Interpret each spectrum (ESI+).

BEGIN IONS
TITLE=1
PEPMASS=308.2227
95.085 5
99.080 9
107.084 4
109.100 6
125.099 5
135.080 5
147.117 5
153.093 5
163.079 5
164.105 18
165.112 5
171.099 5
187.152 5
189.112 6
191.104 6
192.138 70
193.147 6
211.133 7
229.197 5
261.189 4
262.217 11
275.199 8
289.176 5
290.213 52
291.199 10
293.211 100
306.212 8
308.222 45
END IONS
Precursor loses CH2O2 to 262.217. Ion formula C18H30NO3+; adduct and structure open. This scan alone may not settle the call. Elutes at 330 s.

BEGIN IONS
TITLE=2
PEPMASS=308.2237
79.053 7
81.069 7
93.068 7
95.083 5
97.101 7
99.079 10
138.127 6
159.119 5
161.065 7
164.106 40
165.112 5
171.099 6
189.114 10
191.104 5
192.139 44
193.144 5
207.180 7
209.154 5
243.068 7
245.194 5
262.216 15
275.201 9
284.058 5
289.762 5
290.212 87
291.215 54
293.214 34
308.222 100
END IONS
Precursor loses H2O to 290.212. Small ions: 138.127 C9H16N+, 97.101 C7H13+, 79.053 C6H7+. Elutes at 332 s.

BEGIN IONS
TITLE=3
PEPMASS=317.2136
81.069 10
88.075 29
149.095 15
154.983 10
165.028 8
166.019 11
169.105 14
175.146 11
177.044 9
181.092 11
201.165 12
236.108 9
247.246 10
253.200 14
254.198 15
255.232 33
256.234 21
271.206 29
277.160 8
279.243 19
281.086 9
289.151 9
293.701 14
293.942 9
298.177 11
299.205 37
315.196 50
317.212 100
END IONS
Precursor loses CH2O2 to 271.206. Small ions: 81.069 C6H9+. Elutes at 334 s.

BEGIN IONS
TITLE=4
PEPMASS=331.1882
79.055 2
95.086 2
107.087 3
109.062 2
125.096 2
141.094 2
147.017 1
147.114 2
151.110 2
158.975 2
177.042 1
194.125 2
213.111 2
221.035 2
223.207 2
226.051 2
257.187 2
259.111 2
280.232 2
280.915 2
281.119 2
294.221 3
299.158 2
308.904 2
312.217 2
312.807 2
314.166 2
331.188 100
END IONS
Precursor loses C2H2O3 to 257.187. Tentative composition C18H28NaO4+. This scan alone may not settle the call. Elutes at 335 s.

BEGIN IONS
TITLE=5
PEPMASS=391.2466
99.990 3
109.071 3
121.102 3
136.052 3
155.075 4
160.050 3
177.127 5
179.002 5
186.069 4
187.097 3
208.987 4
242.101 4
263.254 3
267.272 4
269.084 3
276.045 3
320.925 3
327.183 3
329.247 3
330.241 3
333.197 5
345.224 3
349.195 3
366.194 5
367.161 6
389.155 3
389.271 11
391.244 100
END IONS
Tentative composition C23H35O5+. This scan alone may not settle the call. Elutes at 335 s.

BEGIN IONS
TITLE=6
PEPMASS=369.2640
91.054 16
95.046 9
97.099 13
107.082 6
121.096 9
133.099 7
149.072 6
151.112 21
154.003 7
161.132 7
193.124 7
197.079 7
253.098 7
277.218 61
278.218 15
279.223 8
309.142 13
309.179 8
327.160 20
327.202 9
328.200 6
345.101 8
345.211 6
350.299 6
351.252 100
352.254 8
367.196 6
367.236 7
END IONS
Precursor loses H2O to 351.252. C21H37O5+; most likely C21H36O5 as [M+H]+. No structure assigned. Elutes at 335 s.

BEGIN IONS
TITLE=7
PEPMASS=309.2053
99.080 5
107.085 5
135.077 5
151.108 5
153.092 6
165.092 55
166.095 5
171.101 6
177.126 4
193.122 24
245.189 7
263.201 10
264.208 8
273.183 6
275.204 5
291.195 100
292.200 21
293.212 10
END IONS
A weak lead: FA 18:4;O2, C18H28O4, [M+H]+. Elutes at 337 s.

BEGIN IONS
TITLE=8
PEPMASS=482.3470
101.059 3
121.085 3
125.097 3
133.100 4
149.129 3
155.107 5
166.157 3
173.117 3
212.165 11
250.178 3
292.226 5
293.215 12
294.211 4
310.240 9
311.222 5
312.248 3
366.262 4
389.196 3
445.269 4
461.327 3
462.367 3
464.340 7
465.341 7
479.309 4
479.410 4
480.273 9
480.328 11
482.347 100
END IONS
Tentative composition C27H48NO6+. The call may need more than this one scan. Elutes at 337 s.

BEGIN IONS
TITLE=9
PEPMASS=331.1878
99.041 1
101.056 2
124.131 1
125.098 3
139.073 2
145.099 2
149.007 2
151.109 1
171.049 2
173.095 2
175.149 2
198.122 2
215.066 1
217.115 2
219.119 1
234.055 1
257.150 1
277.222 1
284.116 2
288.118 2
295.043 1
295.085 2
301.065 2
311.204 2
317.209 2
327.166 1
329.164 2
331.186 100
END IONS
Tentative composition C18H28NaO4+. This scan alone may not settle the call. Elutes at 338 s.

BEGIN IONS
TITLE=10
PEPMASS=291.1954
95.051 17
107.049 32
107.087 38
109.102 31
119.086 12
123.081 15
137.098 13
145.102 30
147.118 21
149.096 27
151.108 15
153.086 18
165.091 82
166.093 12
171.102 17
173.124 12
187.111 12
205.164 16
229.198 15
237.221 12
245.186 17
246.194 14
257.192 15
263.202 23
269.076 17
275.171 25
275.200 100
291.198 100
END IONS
Small ions: 165.091 C10H13O2+, 149.096 C10H13O+, 107.049 C7H7O+. Elutes at 338 s.

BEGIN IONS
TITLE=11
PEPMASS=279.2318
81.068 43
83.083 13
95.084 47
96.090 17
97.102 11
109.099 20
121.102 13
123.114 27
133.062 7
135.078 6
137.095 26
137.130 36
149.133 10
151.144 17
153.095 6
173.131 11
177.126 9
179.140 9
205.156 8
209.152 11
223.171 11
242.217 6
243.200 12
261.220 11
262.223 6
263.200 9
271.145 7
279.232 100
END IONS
Precursor loses H2O to 261.220. Small ions: 95.084 C7H11+. Elutes at 338 s.

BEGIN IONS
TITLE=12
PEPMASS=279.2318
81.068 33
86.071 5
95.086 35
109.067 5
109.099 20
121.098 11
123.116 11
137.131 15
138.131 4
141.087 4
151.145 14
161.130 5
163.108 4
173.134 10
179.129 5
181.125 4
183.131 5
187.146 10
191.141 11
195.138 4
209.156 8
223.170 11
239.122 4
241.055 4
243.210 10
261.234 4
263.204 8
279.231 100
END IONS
Precursor loses 2 H2O to 243.210. Ion formula C18H31O2+; adduct and structure open. This scan alone may not settle the call. Elutes at 339 s.

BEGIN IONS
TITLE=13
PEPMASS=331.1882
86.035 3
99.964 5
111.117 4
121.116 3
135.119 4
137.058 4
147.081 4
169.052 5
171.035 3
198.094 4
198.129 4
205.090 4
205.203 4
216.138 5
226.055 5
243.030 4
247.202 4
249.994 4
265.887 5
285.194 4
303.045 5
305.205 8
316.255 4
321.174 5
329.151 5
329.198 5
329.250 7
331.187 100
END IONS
Tentative composition C18H28NaO4+. Elutes at 339 s.

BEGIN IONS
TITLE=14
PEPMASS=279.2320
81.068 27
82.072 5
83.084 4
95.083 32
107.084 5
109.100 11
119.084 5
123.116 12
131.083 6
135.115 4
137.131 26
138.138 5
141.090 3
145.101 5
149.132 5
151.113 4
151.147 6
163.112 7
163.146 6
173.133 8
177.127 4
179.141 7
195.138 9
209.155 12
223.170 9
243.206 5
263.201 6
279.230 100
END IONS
Ion formula C18H31O2+; adduct and structure open. This scan alone may not settle the call. Elutes at 340 s.

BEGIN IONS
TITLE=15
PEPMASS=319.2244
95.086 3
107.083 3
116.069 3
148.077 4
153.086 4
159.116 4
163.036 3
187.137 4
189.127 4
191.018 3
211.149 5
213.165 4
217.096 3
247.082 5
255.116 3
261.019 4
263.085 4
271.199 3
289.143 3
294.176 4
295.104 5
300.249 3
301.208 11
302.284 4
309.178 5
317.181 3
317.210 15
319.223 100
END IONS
Tentative composition C18H32NaO3+. This scan alone may not settle the call. Elutes at 341 s.

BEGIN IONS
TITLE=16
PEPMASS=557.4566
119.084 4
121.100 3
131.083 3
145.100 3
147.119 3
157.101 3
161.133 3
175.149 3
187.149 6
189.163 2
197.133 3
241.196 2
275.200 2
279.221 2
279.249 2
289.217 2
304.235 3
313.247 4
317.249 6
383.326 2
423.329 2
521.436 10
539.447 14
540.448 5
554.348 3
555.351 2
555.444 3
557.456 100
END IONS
Tentative composition C36H61O4+. Elutes at 342 s.

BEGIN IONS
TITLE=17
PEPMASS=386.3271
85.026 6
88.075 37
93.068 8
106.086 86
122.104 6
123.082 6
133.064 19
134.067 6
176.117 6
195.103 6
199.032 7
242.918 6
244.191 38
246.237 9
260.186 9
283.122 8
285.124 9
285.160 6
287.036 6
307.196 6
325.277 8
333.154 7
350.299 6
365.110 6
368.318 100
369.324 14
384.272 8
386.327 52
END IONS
Small ions: 106.086 C4H12NO2+, 88.075 C4H10NO+. Elutes at 342 s.

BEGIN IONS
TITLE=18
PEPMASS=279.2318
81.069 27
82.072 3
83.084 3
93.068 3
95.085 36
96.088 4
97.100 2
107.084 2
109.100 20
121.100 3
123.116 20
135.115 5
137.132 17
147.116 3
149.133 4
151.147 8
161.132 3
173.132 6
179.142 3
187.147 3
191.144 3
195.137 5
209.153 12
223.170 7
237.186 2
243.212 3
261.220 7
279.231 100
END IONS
Precursor loses H2O to 261.220. Fragments: 209.153 C13H21O2+, 137.132 C10H17+, 123.116 C9H15+, 109.100 C8H13+, 95.085 C7H11+, 81.069 C6H9+. Probably FA 18:3, C18H30O2, as [M+H]+. Elutes at 343 s.

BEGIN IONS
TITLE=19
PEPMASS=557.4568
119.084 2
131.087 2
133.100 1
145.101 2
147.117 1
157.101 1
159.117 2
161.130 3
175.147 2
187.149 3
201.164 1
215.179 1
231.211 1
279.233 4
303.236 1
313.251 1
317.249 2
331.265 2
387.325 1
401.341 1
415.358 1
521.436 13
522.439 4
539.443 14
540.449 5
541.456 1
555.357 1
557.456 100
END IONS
Precursor loses H2O to 539.443. Tentative composition C36H61O4+. This scan alone may not settle the call. Elutes at 343 s.
